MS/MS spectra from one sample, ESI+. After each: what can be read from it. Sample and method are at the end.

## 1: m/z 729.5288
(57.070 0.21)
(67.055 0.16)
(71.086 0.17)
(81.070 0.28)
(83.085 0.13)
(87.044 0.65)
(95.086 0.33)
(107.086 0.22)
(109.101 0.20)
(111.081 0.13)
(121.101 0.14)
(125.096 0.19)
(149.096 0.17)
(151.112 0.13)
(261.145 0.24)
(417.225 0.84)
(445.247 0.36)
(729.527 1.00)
Low-mass fragments fit 107.086 C8H11+, 95.086 C7H11+, 87.044 C4H7O2+, 81.070 C6H9+, 57.070 C4H9+. Retention 7.0 min.

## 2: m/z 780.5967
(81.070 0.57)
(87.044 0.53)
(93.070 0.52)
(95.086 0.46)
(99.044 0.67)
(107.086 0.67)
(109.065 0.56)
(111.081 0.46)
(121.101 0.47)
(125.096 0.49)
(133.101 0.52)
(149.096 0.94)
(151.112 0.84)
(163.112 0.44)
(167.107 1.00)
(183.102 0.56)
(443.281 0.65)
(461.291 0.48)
Low-mass fragments fit 109.065 C7H9O+, 107.086 C8H11+, 93.070 C7H9+, 87.044 C4H7O2+, 81.070 C6H9+. Retention 7.0 min.

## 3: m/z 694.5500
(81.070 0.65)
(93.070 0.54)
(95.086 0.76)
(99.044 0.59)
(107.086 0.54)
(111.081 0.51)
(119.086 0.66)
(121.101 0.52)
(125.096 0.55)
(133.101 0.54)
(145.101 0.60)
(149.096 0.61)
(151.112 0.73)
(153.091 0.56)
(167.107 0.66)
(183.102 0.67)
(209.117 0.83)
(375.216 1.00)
Low-mass fragments fit 145.101 C11H13+, 119.086 C9H11+, 99.044 C5H7O2+, 95.086 C7H11+, 81.070 C6H9+. Retention 7.0 min.

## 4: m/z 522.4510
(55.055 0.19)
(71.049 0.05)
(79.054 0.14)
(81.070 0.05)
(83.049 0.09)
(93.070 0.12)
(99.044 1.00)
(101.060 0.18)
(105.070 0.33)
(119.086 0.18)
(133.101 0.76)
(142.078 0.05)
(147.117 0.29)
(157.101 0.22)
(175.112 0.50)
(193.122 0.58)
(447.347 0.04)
Candidate ion formulas, none certain: C32H60NO4+ 0.88. Assuming C32H60NO4+: fragment formulas: 193.122 C12H17O2+, 99.044 C5H7O2+. Retention 6.9 min.

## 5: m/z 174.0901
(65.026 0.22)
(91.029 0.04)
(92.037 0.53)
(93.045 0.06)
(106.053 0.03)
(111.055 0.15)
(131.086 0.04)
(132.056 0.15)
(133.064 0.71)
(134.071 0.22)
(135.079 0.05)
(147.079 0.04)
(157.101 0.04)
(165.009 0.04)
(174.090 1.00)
Low-mass fragments fit 134.071 C7H8N3+, 132.056 C7H6N3+, 131.086 C10H11+. Retention 6.9 min.

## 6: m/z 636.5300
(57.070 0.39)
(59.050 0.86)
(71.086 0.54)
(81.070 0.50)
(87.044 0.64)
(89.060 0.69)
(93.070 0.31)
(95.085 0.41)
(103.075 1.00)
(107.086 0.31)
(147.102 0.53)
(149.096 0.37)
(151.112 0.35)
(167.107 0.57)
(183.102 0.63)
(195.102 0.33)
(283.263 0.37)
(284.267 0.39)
Low-mass fragments fit 89.060 C4H9O2+, 87.044 C4H7O2+, 81.070 C6H9+, 71.086 C5H11+, 59.050 C3H7O+. Often a marker: 89.060 (polyethylene glycol unit); isomers are possible. Candidate ion formulas, none certain: C37H70N3O5+ 0.21. Retention 6.9 min.

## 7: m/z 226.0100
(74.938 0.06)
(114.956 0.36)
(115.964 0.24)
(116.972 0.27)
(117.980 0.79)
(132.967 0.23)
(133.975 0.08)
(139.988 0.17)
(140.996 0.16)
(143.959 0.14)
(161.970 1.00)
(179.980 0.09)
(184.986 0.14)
Reads as inorganic or metal-containing ion. Retention 7.0 min.

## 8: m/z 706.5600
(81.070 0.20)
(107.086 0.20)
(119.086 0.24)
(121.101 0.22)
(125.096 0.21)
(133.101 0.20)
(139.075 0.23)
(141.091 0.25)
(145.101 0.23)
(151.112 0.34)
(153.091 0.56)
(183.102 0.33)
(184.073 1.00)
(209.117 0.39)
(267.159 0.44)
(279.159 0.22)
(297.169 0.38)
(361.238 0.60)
Low-mass fragments fit 145.101 C11H13+, 119.086 C9H11+, 107.086 C8H11+, 81.070 C6H9+. Retention 7.0 min.

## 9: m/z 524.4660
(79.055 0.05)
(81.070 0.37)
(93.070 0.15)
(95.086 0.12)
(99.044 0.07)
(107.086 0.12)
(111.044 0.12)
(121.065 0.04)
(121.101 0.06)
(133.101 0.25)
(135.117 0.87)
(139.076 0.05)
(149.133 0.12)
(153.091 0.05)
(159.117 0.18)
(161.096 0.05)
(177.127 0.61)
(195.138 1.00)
Candidate ion formulas, none certain: C32H62NO4+ 0.88. Assuming C32H62NO4+: fragments: 195.138 C12H19O2+, 177.127 C12H17O+, 135.117 C10H15+, 81.070 C6H9+. Retention 7.0 min.

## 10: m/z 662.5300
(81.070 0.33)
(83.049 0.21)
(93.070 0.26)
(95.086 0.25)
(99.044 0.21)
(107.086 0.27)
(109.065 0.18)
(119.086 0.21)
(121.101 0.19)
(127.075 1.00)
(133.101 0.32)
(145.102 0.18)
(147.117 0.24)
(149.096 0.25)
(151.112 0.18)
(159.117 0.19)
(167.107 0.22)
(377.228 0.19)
Low-mass fragments fit 147.117 C11H15+, 107.086 C8H11+, 95.086 C7H11+, 93.070 C7H9+, 81.070 C6H9+. Retention 6.9 min.

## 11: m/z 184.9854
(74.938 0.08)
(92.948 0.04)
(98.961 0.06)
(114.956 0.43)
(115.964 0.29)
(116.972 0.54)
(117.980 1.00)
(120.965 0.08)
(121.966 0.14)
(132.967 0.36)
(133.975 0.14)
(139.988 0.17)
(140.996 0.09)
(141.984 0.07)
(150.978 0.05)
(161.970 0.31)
Reads as inorganic or metal-containing ion. Retention 6.9 min.

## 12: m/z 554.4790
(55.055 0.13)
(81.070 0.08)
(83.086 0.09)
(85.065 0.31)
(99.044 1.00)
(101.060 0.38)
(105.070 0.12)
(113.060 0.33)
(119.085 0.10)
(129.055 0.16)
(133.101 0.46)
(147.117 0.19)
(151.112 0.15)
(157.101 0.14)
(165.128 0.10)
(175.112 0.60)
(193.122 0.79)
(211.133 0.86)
Candidate ion formulas, none certain: C33H64NO5+ 0.72. If right, neutral C33H60O5, [M+NH4]+. Assuming C33H64NO5+: main product ions: 211.133 C12H19O3+, 193.122 C12H17O2+, 175.112 C12H15O+, 99.044 C5H7O2+. Retention 6.9 min.

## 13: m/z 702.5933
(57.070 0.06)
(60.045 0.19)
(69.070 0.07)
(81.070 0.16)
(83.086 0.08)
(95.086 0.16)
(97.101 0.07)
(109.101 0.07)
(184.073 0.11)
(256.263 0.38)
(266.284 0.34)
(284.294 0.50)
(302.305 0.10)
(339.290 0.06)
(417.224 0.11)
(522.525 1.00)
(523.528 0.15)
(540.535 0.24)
Low-mass fragments fit 109.101 C8H13+, 95.086 C7H11+, 83.086 C6H11+, 81.070 C6H9+, 60.045 C2H6NO+. Retention 6.9 min.

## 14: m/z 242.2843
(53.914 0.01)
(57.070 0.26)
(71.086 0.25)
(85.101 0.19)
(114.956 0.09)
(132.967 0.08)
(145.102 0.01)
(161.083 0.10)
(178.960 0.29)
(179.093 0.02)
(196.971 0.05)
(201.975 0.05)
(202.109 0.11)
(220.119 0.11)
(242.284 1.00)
Fragment formulas: 85.101 C6H13+, 71.086 C5H11+, 57.070 C4H9+. Ion formula C16H36N+; adduct and structure open. Retention 6.9 min.

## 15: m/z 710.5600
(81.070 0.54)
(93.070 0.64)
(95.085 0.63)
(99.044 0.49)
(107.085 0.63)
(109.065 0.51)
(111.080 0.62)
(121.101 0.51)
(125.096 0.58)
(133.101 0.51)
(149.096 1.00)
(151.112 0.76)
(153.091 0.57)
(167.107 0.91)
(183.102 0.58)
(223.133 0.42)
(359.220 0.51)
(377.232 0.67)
Low-mass fragments fit 109.065 C7H9O+, 107.085 C8H11+, 95.085 C7H11+, 93.070 C7H9+, 81.070 C6H9+. Candidate ion formulas, none certain: C41H76NO8+ 0.21. Retention 6.9 min.

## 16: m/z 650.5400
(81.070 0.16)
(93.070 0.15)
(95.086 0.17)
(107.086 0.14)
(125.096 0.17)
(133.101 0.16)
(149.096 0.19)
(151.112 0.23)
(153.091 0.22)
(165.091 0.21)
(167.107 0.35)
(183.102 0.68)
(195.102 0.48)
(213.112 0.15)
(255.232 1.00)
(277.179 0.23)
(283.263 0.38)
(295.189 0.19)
Low-mass fragments fit 107.086 C8H11+, 95.086 C7H11+, 93.070 C7H9+, 81.070 C6H9+. Retention 6.9 min.

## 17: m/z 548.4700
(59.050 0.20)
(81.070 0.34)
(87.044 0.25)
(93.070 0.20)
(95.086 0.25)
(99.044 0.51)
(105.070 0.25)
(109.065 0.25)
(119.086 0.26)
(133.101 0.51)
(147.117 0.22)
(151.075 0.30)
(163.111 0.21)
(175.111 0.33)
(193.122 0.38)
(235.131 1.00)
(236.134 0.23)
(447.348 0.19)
Low-mass fragments fit 119.086 C9H11+, 105.070 C8H9+, 95.086 C7H11+, 87.044 C4H7O2+, 81.070 C6H9+. Retention 6.9 min.

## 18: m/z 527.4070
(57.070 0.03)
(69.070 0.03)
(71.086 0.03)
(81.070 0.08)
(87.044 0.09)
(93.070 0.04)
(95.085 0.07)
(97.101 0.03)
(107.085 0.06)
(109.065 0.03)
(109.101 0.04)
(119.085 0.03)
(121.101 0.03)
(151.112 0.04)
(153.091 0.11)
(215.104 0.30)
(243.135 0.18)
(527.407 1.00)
Low-mass fragments fit 107.085 C8H11+, 95.085 C7H11+, 93.070 C7H9+, 87.044 C4H7O2+, 81.070 C6H9+. Candidate ion formulas, none certain: C32H56NaO4+ 0.09. Retention 7.0 min.

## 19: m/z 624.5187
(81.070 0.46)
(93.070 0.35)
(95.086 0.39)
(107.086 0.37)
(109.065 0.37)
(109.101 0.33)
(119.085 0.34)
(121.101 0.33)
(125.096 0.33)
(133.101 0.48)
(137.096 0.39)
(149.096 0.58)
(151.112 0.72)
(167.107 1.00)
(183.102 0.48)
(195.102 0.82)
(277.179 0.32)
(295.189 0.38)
Peaks explained: 195.102 C11H15O3+, 183.102 C10H15O3+, 167.107 C10H15O2+, 81.070 C6H9+. Ion formula probably C37H70NO6+. Retention 6.9 min.

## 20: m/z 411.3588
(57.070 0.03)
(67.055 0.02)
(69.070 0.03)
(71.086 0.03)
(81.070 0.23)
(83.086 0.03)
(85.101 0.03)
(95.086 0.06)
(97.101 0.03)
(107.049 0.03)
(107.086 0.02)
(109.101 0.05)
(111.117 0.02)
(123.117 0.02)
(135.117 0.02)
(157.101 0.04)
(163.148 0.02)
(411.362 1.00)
Fragments: 157.101 C12H13+, 109.101 C8H13+, 95.086 C7H11+, 81.070 C6H9+, 71.086 C5H11+, 69.070 C5H9+. Ion C29H47O+, likely [M+H]+ of C29H46O; structure open. Class: Steroids and steroid derivatives. Retention 6.9 min.
Structure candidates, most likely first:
  Stigmasta-3,5-dien-7-one, CCC(CCC(C)C1CCC2C3C(=O)C=C4C=CCCC4(C)C3CCC12C)C(C)C as [M+H]+ 32%
  CCC(CCC(C)C1CCC2C3C(=O)C=C4CC(O)CCC4(C)C3CCC12C)C(C)C as [M+H-H2O]+ 6%
  Stigmasta-4,6-dien-3-one, CCC(CCC(C)C1CCC2C3C=CC4=CC(=O)CCC4(C)C3CCC12C)C(C)C as [M+H]+ 4%
  other 58%

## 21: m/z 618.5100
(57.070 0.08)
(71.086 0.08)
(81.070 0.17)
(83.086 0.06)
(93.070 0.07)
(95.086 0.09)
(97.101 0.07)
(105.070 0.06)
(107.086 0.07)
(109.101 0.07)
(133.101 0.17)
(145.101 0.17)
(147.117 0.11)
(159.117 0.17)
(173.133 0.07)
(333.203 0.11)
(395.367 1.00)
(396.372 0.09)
Main product ions: 395.367 C29H47+, 145.101 C11H13+. Ion C38H68NO5+, likely [M+NH4]+ of C38H64O5; structure open. Retention 6.9 min.

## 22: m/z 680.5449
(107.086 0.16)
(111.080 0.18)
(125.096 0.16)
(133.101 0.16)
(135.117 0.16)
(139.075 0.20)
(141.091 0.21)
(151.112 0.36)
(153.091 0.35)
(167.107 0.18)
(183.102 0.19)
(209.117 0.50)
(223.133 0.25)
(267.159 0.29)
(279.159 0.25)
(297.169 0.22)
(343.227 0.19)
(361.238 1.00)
Candidate ion formulas, none certain: C40H74NO7+ 0.86. If right, neutral C40H73NO7, [M+H]+. Assuming C40H74NO7+: assigned ions: 361.238 C22H33O4+, 267.159 C15H23O4+, 209.117 C12H17O3+. Retention 6.9 min.

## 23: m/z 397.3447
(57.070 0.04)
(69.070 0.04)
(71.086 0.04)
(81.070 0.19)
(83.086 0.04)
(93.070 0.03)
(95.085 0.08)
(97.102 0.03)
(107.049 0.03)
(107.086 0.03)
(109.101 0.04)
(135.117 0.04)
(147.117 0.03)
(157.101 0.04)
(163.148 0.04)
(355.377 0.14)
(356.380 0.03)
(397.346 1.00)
Fragment formulas: 95.085 C7H11+, 81.070 C6H9+, 71.086 C5H11+, 57.070 C4H9+. Ion C28H45O+, likely [M+H]+ of C28H44O; structure open. Class: Steroids and steroid derivatives. Retention 7.0 min.
Structure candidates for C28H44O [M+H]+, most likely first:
  campesta-3,5-dien-7-one, CC(C)C(C)CCC(C)C1CCC2C3C(=O)C=C4C=CCCC4(C)C3CCC12C 10%
  other 90%

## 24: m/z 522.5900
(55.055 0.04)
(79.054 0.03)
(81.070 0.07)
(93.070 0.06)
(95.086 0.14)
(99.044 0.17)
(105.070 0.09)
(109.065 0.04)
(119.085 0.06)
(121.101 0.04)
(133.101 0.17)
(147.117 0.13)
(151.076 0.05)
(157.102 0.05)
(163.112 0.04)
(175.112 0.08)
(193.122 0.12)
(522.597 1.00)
Low-mass fragments fit 147.117 C11H15+, 119.085 C9H11+, 105.070 C8H9+, 95.086 C7H11+, 81.070 C6H9+. Retention 6.9 min.

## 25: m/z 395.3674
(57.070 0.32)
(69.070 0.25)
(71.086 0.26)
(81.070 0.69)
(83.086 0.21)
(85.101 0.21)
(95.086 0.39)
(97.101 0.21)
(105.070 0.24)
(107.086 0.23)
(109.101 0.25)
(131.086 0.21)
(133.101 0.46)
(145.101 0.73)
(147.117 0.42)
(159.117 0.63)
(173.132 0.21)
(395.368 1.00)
Fragment formulas: 159.117 C12H15+, 147.117 C11H15+, 145.101 C11H13+, 81.070 C6H9+. Ion C29H47+, likely [M+H-2H2O]+ of C29H50O2; structure open. Retention 6.9 min.

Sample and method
Organism: Homo sapiens
Acquired on: Q Exactive
Method: C18 positive ESI, Q Exactive
Material: oral cavity
Clinical group: healthy
Extract: ethanol-water (9:1)
Dataset: Amerindians UrbanizationGradient
